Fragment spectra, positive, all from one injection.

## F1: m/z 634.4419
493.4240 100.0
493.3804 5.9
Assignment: Tentative composition C33H65NO8P+. Class: Glycerophospholipids. (p = 0.80).

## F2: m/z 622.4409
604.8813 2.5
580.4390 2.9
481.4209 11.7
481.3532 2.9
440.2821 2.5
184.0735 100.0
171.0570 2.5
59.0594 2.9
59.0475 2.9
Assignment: Tentative composition C32H65NO8P+. (p = 0.85).

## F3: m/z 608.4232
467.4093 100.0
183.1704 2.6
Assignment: Tentative composition C31H63NO8P+. (p = 0.81).

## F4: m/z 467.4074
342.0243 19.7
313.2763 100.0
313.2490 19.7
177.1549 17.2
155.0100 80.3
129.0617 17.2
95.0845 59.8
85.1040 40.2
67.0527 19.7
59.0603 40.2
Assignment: Tentative composition C29H55O4+. Possibly formed in the source. Some main peaks are unassigned, so the spectrum may be mixed.

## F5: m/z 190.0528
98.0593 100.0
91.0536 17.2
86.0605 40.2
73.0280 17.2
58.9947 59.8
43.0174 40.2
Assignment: Tentative composition C7H12NO3S+. The call may need more than this one scan. (p = 0.53).
Structure candidates for C7H13NO4S [M+H-H2O]+, most likely first: 4-[[(1R)-1-carboxy-2-sulfanylethyl]amino]butanoic acid, O=C(O)CCCNC(CS)C(=O)O 23%; other 77%

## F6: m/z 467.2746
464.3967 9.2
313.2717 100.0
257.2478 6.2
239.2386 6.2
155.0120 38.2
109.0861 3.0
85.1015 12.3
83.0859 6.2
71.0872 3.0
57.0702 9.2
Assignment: Tentative composition C22H44O8P+. (p = 0.68).

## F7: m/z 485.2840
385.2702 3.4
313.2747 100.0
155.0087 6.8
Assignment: Assigned ions: 313.2747 C19H37O3+, 155.0087 C3H8O5P+. A weak lead: LPG 16:0, C22H45O9P, [M+H]+. (p = 0.68).

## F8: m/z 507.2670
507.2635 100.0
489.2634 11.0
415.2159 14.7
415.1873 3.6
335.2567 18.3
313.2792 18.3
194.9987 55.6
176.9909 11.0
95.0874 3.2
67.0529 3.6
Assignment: The ion is C22H45NaO9P+.

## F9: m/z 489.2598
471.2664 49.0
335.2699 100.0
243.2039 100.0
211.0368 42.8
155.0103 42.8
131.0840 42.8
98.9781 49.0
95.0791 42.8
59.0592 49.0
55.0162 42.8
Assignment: Tentative composition C22H43NaO8P+. Another ion of the same compound would help confirm this. Some main peaks are unassigned, so the spectrum may be mixed.

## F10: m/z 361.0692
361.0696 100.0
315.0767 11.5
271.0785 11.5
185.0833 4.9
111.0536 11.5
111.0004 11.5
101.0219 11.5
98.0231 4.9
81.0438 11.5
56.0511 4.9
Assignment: Tentative composition C12H18NaO11+. Another ion of the same compound would help confirm this.

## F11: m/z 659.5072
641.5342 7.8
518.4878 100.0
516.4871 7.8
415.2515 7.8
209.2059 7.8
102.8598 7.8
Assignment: A weak lead: PE-Cer 34:2;O2, C36H71N2O6P, [M+H]+. (p = 0.61).

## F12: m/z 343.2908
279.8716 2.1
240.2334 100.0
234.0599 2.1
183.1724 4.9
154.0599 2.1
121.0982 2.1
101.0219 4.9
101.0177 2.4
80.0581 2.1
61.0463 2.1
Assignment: Tentative composition C19H39N2O3+. (p = 0.53).

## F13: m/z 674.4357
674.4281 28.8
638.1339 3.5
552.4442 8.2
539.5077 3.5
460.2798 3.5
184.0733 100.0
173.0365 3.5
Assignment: A weak lead: PS O-29:3, C35H64NO9P, [M+H]+. (p = 0.59).

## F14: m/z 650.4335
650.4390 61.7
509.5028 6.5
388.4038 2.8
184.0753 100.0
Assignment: Probably PC 25:1;O, C33H64NO9P, as [M+H]+. (p = 0.81).

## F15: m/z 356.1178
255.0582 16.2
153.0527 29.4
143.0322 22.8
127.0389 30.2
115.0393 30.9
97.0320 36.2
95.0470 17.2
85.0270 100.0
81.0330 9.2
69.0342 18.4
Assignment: Ion C12H22NO11+, likely [M+NH4]+ of C12H18O11; structure open. (p = 0.85).
Structure candidates for C12H18O11 [M+NH4]+, most likely first: ascorbyl glucoside, O=C1OC(C(O)CO)C(O)=C1OC1OC(CO)C(O)C(O)C1O 20%; O=C1OC(C(O)CO)C(=O)C1OCC1OC(O)C(O)C(O)C1O 4%; O=C1OC(C(O)CO)C(OC2OC(CO)C(O)C(O)C2O)C1=O 4%; other 72%

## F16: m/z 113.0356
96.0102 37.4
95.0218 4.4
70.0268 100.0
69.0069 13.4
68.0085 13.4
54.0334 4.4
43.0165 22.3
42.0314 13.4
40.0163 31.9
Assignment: Tentatively Uracil, O=c1cc[nH]c(=O)[nH]1 or a related isomer (C4H4N2O2, [M+H]+). Class: Diazines. (p = 0.63).
Structure candidates for C4H4N2O2 [M+H]+, most likely first: Uracil, O=c1cc[nH]c(=O)[nH]1 47%; 4-iminooxazin-3-one, N=c1cco[nH]c1=O 5%; 2-amino-1,3-oxazin-4-one, Nc1nc(=O)cco1 4%; other 44%

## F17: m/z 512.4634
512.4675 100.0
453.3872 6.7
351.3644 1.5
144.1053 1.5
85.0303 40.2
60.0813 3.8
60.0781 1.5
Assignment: The ion is C31H62NO4+.

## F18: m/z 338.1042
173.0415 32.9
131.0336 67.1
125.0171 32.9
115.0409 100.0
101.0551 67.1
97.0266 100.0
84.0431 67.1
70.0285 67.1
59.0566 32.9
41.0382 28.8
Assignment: Tentative composition C12H20NO10+. Another ion of the same compound would help confirm this. (p = 0.78).

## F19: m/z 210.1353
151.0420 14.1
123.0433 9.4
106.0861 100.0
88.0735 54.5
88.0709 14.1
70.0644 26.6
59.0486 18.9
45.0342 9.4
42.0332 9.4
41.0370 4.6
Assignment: Fragments: 106.0861 C4H12NO2+, 70.0644 C4H8N+, 59.0486 C3H7O+, 45.0342 C2H5O+, 42.0332 C2H4N+, 41.0370 C3H5+. Likely bis-tris, OCCN(CCO)C(CO)(CO)CO (C8H19NO5, [M+H]+). (p = 0.71).
Structure candidates for C8H19NO5 [M+H]+, most likely first: bis-tris, OCCN(CCO)C(CO)(CO)CO 71%; other 29%

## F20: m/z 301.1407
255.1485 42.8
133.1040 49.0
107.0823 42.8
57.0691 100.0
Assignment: Tentative composition C16H22NaO4+. (p = 0.80).
Structure candidates for C16H22O4 [M+Na]+, most likely first: Diisobutyl phthalate, CC(C)COC(=O)c1ccccc1C(=O)OCC(C)C 27%; other 73%

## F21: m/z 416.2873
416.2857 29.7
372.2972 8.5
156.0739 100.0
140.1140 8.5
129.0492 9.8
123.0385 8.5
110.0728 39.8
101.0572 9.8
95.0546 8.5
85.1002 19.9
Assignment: Tentative composition C24H38N3O3+. Some main peaks are unassigned, so the spectrum may be mixed.

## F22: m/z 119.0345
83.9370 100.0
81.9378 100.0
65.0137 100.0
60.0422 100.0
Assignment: The ion is C5H3N4+. Another ion of the same compound would help confirm this.

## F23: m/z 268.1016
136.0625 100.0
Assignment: Likely Adenosine, Nc1ncnc2c1ncn2C1OC(CO)C(O)C1O (C10H13N5O4, [M+H]+). (p = 0.84).
Structure candidates for C10H13N5O4 [M+H]+, most likely first: Adenosine, Nc1ncnc2c1ncn2C1OC(CO)C(O)C1O 84%; other 16%

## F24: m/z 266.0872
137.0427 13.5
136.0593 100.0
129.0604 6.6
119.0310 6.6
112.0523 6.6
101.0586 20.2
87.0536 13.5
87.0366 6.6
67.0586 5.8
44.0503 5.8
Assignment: Assigned ions: 101.0586 C5H9O2+, 44.0503 C2H6N+. Ion C10H12N5O4+, likely [M+H]+ of C10H11N5O4; structure open.

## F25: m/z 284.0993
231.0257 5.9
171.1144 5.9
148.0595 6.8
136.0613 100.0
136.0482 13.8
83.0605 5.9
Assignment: Tentative composition C10H14N5O5+. Another ion of the same compound would help confirm this. (p = 0.52).

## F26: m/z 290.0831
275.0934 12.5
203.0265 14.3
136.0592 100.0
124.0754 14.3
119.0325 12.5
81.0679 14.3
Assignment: Likely Adenosine, Nc1ncnc2c1ncn2C1OC(CO)C(O)C1O (C10H13N5O4, [M+Na]+). Another ion of the same compound would help confirm this. (p = 0.74).

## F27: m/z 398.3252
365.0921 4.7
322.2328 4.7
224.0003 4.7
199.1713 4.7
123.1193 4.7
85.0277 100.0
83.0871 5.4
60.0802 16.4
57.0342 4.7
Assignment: Fragment formulas: 85.0277 C4H5O2+, 83.0871 C6H11+, 60.0802 C3H10N+. Tentative composition C23H44NO4+. (p = 0.80).

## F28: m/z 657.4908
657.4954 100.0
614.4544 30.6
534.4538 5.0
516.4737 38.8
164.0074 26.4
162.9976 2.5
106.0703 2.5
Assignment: Probably PE-Cer 32:0;O2, C34H71N2O6P, as [M+Na]+. Another ion of the same compound would help confirm this. (p = 0.75).

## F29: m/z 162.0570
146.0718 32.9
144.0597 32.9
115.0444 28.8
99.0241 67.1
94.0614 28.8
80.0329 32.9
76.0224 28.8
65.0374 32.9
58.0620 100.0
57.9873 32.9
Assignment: Tentative composition C6H12NO2S+. Some main peaks are unassigned, so the spectrum may be mixed.

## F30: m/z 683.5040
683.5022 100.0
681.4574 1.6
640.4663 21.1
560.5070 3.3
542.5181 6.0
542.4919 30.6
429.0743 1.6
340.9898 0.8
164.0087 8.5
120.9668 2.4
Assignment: A weak lead: PE-Cer 34:1;O2, C36H73N2O6P, [M+Na]+. (p = 0.58).

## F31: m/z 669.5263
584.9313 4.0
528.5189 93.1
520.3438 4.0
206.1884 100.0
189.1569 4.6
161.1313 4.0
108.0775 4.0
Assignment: Tentative composition C38H74N2O5P+. Another ion of the same compound would help confirm this. (p = 0.78).

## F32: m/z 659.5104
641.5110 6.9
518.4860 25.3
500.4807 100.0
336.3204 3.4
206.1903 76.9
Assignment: Fragments: 500.4807 C34H62NO+, 206.1903 C14H24N+. A weak lead: PE-Cer 34:2;O2, C36H71N2O6P, [M+H]+. (p = 0.69).

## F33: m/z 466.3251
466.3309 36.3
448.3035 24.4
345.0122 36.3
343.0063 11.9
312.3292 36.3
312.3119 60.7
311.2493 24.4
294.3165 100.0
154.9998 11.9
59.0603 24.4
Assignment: Fragment formulas: 312.3292 C20H42NO+, 294.3165 C20H40N+. Tentative composition C23H49NO6P+.

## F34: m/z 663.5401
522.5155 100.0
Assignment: Probably PE-Cer 34:0;O2, C36H75N2O6P, as [M+H]+. (p = 0.72).
